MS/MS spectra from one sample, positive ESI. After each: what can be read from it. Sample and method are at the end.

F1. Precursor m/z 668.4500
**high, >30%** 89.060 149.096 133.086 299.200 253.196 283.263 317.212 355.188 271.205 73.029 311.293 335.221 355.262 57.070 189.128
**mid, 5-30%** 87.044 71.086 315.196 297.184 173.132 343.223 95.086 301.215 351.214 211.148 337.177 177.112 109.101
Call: Ion formula probably C40H62NO7+. This scan alone may not settle the call. Confidence 0.73. RT 5.4 min.
Assigned peaks: 57.070 C4H9+; 71.086 C5H11+; 73.029 C3H5O2+; 87.044 C4H7O2+; 95.086 C7H11+; 109.101 C8H13+; 149.096 C10H13O+; 173.132 C13H17+; 189.128 C13H17O+; 211.148 C16H19+; 253.196 C19H25+; 271.205 C19H27O+; 283.263 C18H35O2+; 297.184 C20H25O2+; 299.200 C20H27O2+; 301.215 C20H29O2+; 311.293 C20H39O2+; 315.196 C20H27O3+; 317.212 C20H29O3+; 335.221 C20H31O4+; 351.214 C20H31O5+; 355.262 C24H35O2+

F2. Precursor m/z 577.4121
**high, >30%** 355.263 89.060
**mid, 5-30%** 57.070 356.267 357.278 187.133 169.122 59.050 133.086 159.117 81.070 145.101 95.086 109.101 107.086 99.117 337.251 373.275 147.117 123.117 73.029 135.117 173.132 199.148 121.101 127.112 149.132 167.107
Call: Ion formula probably C34H57O7+. Confidence 0.56. RT 5.4 min.
Assigned peaks: 57.070 C4H9+; 59.050 C3H7O+; 73.029 C3H5O2+; 81.070 C6H9+; 95.086 C7H11+; 99.117 C7H15+; 107.086 C8H11+; 109.101 C8H13+; 123.117 C9H15+; 127.112 C8H15O+; 135.117 C10H15+; 145.101 C11H13+; 147.117 C11H15+; 149.132 C11H17+; 159.117 C12H15+; 167.107 C10H15O2+; 169.122 C10H17O2+; 173.132 C13H17+; 187.133 C10H19O3+; 199.148 C15H19+; 355.263 C24H35O2+; 357.278 C24H37O2+; 373.275 C24H37O3+

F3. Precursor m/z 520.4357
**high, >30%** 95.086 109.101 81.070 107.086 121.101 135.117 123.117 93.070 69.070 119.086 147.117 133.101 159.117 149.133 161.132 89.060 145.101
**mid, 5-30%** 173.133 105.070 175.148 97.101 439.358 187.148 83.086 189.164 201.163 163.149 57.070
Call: Ion formula probably C32H58NO4+. This spectrum alone may not be enough to confirm it. Confidence 0.59. RT 5.4 min.
Assigned peaks: 57.070 C4H9+; 69.070 C5H9+; 81.070 C6H9+; 83.086 C6H11+; 93.070 C7H9+; 95.086 C7H11+; 97.101 C7H13+; 105.070 C8H9+; 107.086 C8H11+; 109.101 C8H13+; 119.086 C9H11+; 123.117 C9H15+; 133.101 C10H13+; 135.117 C10H15+; 145.101 C11H13+; 147.117 C11H15+; 149.133 C11H17+; 159.117 C12H15+; 161.132 C12H17+; 163.149 C12H19+; 173.133 C13H17+; 175.148 C13H19+; 187.148 C14H19+; 189.164 C14H21+; 201.163 C15H21+; 439.358 C30H47O2+ (C2H11NO2 lost)

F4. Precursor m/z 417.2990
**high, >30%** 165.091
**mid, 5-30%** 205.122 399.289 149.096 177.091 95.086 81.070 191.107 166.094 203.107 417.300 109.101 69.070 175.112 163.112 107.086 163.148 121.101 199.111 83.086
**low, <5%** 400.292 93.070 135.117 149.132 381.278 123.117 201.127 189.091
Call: Likely formula C26H40O4 ([M+H]+, ion C26H41O4+). Likely class: Prenol lipids. Confidence 0.86. RT 5.4 min.
Ranked candidates for C26H40O4 [M+H]+: CC(=CCCCCC(C)C(=O)O)CCCC1(C)CCc2c(C)c(O)c(C)c(C)c2O1 (0.08); CC(=CCCC(C)CCCC1(C)CCc2c(C)c(O)c(C)c(C)c2O1)CCC(=O)O (in silico) (0.05); something else (0.87)
Assigned peaks: 69.070 C5H9+; 81.070 C6H9+; 83.086 C6H11+; 93.070 C7H9+; 95.086 C7H11+; 107.086 C8H11+; 109.101 C8H13+; 135.117 C10H15+; 149.096 C10H13O+; 149.132 C11H17+; 163.112 C11H15O+; 163.148 C12H19+; 165.091 C10H13O2+; 175.112 C12H15O+; 177.091 C11H13O2+; 191.107 C12H15O2+; 199.111 C14H15O+; 203.107 C13H15O2+; 205.122 C13H17O2+; 399.289 C26H39O3+ (H2O lost); 417.300 C26H41O4+ precursor

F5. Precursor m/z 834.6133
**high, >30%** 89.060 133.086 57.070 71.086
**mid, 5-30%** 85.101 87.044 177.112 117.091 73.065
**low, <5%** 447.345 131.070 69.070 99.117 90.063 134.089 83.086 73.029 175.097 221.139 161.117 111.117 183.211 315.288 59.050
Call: Likely formula C41H84O15 ([M+NH4]+, ion C41H88NO15+). Likely class: Organooxygen compounds. Confidence 0.83. RT 5.5 min.
Ranked candidates for C41H84O15 [M+NH4]+: CCCCCCCCCCCCCOCCOCCOCCOCCOCCOCCOCCOCCOCCOCCOCCOCCOCCOCCO (0.28); CC(C)CCCCCCCCCCOCCOCCOCCOCCOCCOCCOCCOCCOCCOCCOCCOCCOCCOCCO (0.06); something else (0.66)
Assigned peaks: 57.070 C4H9+; 69.070 C5H9+; 71.086 C5H11+; 73.065 C4H9O+; 85.101 C6H13+; 87.044 C4H7O2+; 89.060 C4H9O2+; 117.091 C6H13O2+; 131.070 C6H11O3+; 133.086 C6H13O3+; 177.112 C8H17O4+; 447.345 C28H47O4+

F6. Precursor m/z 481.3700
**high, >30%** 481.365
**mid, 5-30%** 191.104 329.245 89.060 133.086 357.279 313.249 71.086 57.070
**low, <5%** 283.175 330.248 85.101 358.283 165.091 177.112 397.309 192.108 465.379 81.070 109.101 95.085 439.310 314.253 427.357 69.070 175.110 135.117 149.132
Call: Likely formula C30H50O3 ([M+Na]+, ion C30H50NaO3+). Confidence 0.77. RT 5.5 min.
Assigned peaks: 57.070 C4H9+; 69.070 C5H9+; 71.086 C5H11+; 81.070 C6H9+; 85.101 C6H13+; 95.085 C7H11+; 109.101 C8H13+; 135.117 C10H15+; 149.132 C11H17+; 165.091 C10H13O2+; 175.110 C10H16NaO+; 191.104 C10H16NaO2+; 313.249 C20H34NaO+; 329.245 C20H34NaO2+; 481.365 C30H50NaO3+ precursor

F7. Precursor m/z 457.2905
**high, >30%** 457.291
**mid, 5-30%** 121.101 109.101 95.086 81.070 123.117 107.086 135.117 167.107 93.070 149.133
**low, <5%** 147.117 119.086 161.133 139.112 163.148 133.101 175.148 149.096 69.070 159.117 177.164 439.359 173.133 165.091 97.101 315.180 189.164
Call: Ion formula probably C20H45N2O7S+. Another ion of the same compound would help confirm this. Confidence 0.57. RT 5.4 min.
Assigned peaks: 69.070 C5H9+; 81.070 C6H9+; 93.070 C7H9+; 95.086 C7H11+; 97.101 C7H13+; 107.086 C8H11+; 109.101 C8H13+; 119.086 C9H11+; 123.117 C9H15+; 133.101 C10H13+; 135.117 C10H15+; 139.112 C9H15O+; 147.117 C11H15+; 149.096 C10H13O+; 149.133 C11H17+; 159.117 C12H15+; 161.133 C12H17+; 163.148 C12H19+; 165.091 C10H13O2+; 167.107 C10H15O2+; 173.133 C13H17+; 175.148 C13H19+; 177.164 C13H21+; 189.164 C14H21+; 457.291 C20H45N2O7S+ precursor

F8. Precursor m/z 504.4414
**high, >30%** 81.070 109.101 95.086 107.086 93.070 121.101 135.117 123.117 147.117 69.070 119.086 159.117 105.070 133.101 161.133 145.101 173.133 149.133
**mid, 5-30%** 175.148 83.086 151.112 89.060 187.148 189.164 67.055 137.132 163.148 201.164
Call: Likely formula C32H54O3 ([M+NH4]+, ion C32H58NO3+). Confidence 0.80. RT 5.5 min.
Assigned peaks: 67.055 C5H7+; 69.070 C5H9+; 81.070 C6H9+; 83.086 C6H11+; 93.070 C7H9+; 95.086 C7H11+; 105.070 C8H9+; 107.086 C8H11+; 109.101 C8H13+; 119.086 C9H11+; 123.117 C9H15+; 133.101 C10H13+; 135.117 C10H15+; 137.132 C10H17+; 145.101 C11H13+; 147.117 C11H15+; 149.133 C11H17+; 151.112 C10H15O+; 159.117 C12H15+; 161.133 C12H17+; 163.148 C12H19+; 173.133 C13H17+; 175.148 C13H19+; 187.148 C14H19+; 189.164 C14H21+; 201.164 C15H21+

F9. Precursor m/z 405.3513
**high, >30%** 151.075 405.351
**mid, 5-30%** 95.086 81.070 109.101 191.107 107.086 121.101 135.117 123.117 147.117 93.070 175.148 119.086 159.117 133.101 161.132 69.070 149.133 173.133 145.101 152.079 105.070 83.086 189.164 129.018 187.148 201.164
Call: The ion is C30H45+. This scan alone may not settle the call. Confidence 0.93. RT 5.5 min.
Assigned peaks: 69.070 C5H9+; 81.070 C6H9+; 83.086 C6H11+; 93.070 C7H9+; 95.086 C7H11+; 105.070 C8H9+; 107.086 C8H11+; 109.101 C8H13+; 119.086 C9H11+; 123.117 C9H15+; 133.101 C10H13+; 135.117 C10H15+; 145.101 C11H13+; 147.117 C11H15+; 149.133 C11H17+; 159.117 C12H15+; 161.132 C12H17+; 173.133 C13H17+; 175.148 C13H19+; 187.148 C14H19+; 189.164 C14H21+; 201.164 C15H21+; 405.351 C30H45+ precursor

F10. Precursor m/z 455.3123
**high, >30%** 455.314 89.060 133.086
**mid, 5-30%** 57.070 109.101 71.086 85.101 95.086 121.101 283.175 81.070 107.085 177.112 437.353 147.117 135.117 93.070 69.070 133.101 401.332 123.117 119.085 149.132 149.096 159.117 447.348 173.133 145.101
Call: Ion formula probably C27H44NaO4+. Another ion of the same compound would help confirm this. Confidence 0.90. RT 5.4 min.
Assigned peaks: 57.070 C4H9+; 69.070 C5H9+; 71.086 C5H11+; 81.070 C6H9+; 85.101 C6H13+; 93.070 C7H9+; 95.086 C7H11+; 107.085 C8H11+; 109.101 C8H13+; 119.085 C9H11+; 123.117 C9H15+; 133.101 C10H13+; 135.117 C10H15+; 145.101 C11H13+; 147.117 C11H15+; 149.096 C10H13O+; 149.132 C11H17+; 159.117 C12H15+; 173.133 C13H17+; 455.314 C27H44NaO4+ precursor

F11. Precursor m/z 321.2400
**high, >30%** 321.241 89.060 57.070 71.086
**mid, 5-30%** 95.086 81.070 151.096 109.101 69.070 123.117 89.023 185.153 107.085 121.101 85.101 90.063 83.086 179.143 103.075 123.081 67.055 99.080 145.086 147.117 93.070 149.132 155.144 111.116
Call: Ion formula probably C20H33O3+. Confidence 0.64. RT 5.5 min.
Assigned peaks: 57.070 C4H9+; 67.055 C5H7+; 69.070 C5H9+; 71.086 C5H11+; 81.070 C6H9+; 83.086 C6H11+; 85.101 C6H13+; 89.023 C3H5O3+; 93.070 C7H9+; 95.086 C7H11+; 99.080 C6H11O+; 103.075 C5H11O2+; 107.085 C8H11+; 109.101 C8H13+; 111.116 C8H15+; 123.081 C8H11O+; 123.117 C9H15+; 145.086 C7H13O3+; 147.117 C11H15+; 149.132 C11H17+; 155.144 C10H19O+; 179.143 C12H19O+; 185.153 C11H21O2+; 321.241 C20H33O3+ precursor

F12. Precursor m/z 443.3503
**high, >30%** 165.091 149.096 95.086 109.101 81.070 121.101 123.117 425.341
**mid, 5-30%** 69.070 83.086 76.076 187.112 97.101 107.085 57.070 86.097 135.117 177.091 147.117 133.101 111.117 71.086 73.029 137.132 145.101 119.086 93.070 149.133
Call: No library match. Formula candidates: C24H47N2O5+ (95% of fragment height). Neutral losses: H2O to 425.341. By mass alone: 149.133 C11H17+, 147.117 C11H15+, 145.101 C11H13+, 137.132 C10H17+, 135.117 C10H15+, 133.101 C10H13+, 123.117 C9H15+, 119.086 C9H11+, 111.117 C8H15+, 109.101 C8H13+, 107.085 C8H11+, 97.101 C7H13+, 95.086 C7H11+, 93.070 C7H9+, 86.097 C5H12N+, 83.086 C6H11+, 81.070 C6H9+, 76.076 C3H10NO+, 73.029 C3H5O2+, 71.086 C5H11+, 69.070 C5H9+, 57.070 C4H9+. RT 5.5 min.

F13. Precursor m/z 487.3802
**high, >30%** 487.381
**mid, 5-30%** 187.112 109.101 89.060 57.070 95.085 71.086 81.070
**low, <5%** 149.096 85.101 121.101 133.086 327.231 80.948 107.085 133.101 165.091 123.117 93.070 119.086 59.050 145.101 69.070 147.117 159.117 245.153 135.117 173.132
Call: Ion formula probably C31H51O4+. This scan alone may not settle the call. Confidence 0.73. RT 5.4 min.
Assigned peaks: 57.070 C4H9+; 59.050 C3H7O+; 69.070 C5H9+; 71.086 C5H11+; 81.070 C6H9+; 85.101 C6H13+; 93.070 C7H9+; 95.085 C7H11+; 107.085 C8H11+; 109.101 C8H13+; 119.086 C9H11+; 123.117 C9H15+; 133.101 C10H13+; 135.117 C10H15+; 145.101 C11H13+; 147.117 C11H15+; 149.096 C10H13O+; 159.117 C12H15+; 165.091 C10H13O2+; 173.132 C13H17+; 187.112 C13H15O+; 245.153 C16H21O2+; 327.231 C22H31O2+; 487.381 C31H51O4+ precursor

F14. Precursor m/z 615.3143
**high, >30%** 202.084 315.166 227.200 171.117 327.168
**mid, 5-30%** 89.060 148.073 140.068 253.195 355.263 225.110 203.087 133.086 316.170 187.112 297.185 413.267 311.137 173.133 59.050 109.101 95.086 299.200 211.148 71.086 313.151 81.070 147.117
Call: Ion formula probably C33H44N4NaO6+. Confidence 0.76. RT 5.4 min.
Ranked candidates for C33H44N4O6 [M+Na]+: Urobilinogen, CCC1=C(C)C(Cc2[nH]c(Cc3[nH]c(CC4NC(=O)C(C)=C4CC)c(C)c3CCC(=O)O)c(CCC(=O)O)c2C)NC1=O (0.30); something else (0.70)
Assigned peaks: 59.050 C3H7O+; 71.086 C5H11+; 81.070 C6H9+; 95.086 C7H11+; 109.101 C8H13+; 140.068 C5H11NNaO2+; 147.117 C11H15+; 148.073 C7H11NNaO+; 171.117 C13H15+; 173.133 C13H17+; 187.112 C13H15O+; 211.148 C16H19+; 227.200 C14H27O2+; 253.195 C19H25+

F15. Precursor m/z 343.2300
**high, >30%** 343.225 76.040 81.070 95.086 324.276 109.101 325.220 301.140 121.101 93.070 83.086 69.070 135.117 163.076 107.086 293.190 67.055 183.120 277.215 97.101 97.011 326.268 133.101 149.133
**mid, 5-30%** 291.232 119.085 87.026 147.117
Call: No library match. No confident formula. Neutral losses: H2O to 325.220. By mass alone: 149.133 C11H17+, 135.117 C10H15+, 133.101 C10H13+, 119.085 C9H11+, 109.101 C8H13+, 107.086 C8H11+, 97.101 C7H13+, 95.086 C7H11+, 93.070 C7H9+, 83.086 C6H11+, 81.070 C6H9+, 76.040 C2H6NO2+, 69.070 C5H9+, 67.055 C5H7+. RT 5.4 min.

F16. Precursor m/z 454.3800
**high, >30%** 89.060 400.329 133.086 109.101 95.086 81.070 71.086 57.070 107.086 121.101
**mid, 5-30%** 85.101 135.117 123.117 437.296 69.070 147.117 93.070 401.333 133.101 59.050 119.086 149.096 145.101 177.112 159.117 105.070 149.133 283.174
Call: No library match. No confident formula. By mass alone: 159.117 C12H15+, 149.133 C11H17+, 147.117 C11H15+, 145.101 C11H13+, 135.117 C10H15+, 133.101 C10H13+, 123.117 C9H15+, 119.086 C9H11+, 109.101 C8H13+, 107.086 C8H11+, 105.070 C8H9+, 95.086 C7H11+, 93.070 C7H9+, 89.060 C4H9O2+, 85.101 C6H13+, 81.070 C6H9+, 71.086 C5H11+, 69.070 C5H9+, 59.050 C3H7O+, 57.070 C4H9+. RT 5.4 min.

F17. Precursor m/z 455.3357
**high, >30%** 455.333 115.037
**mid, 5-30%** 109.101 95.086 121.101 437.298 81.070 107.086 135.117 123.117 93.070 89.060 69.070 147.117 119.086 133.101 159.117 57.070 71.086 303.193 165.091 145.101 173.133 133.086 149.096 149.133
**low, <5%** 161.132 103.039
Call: Ion formula probably C24H48NaO6+. Confidence 0.70. RT 5.5 min.
Assigned peaks: 57.070 C4H9+; 69.070 C5H9+; 71.086 C5H11+; 81.070 C6H9+; 93.070 C7H9+; 95.086 C7H11+; 103.039 C4H7O3+; 107.086 C8H11+; 109.101 C8H13+; 115.037 C3H8NaO3+; 119.086 C9H11+; 123.117 C9H15+; 133.101 C10H13+; 135.117 C10H15+; 145.101 C11H13+; 147.117 C11H15+; 149.096 C10H13O+; 149.133 C11H17+; 159.117 C12H15+; 161.132 C12H17+; 165.091 C10H13O2+; 173.133 C13H17+; 455.333 C24H48NaO6+ precursor

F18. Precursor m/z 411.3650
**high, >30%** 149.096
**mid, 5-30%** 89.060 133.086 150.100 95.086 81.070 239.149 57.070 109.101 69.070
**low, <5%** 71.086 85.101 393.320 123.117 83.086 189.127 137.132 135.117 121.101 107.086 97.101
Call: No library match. No confident formula. By mass alone: 109.101 C8H13+, 95.086 C7H11+, 89.060 C4H9O2+, 81.070 C6H9+, 69.070 C5H9+, 57.070 C4H9+. RT 5.4 min.

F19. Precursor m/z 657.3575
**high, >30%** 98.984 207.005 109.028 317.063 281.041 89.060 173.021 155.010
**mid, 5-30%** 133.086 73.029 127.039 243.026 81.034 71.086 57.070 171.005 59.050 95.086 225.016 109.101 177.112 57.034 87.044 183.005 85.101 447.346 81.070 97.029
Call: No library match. Formula candidates: C35H54NaO10+ (100% of fragment height). By mass alone: 109.101 C8H13+, 95.086 C7H11+, 89.060 C4H9O2+, 87.044 C4H7O2+, 85.101 C6H13+, 81.070 C6H9+, 73.029 C3H5O2+, 71.086 C5H11+, 59.050 C3H7O+, 57.070 C4H9+, 57.034 C3H5O+. RT 5.5 min.

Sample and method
Source: Rattus norvegicus
Acquired on: Q Exactive
Study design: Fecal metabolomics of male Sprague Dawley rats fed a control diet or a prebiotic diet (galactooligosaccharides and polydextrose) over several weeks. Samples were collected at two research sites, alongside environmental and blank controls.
Material: feces
Project: ONR RatStudy
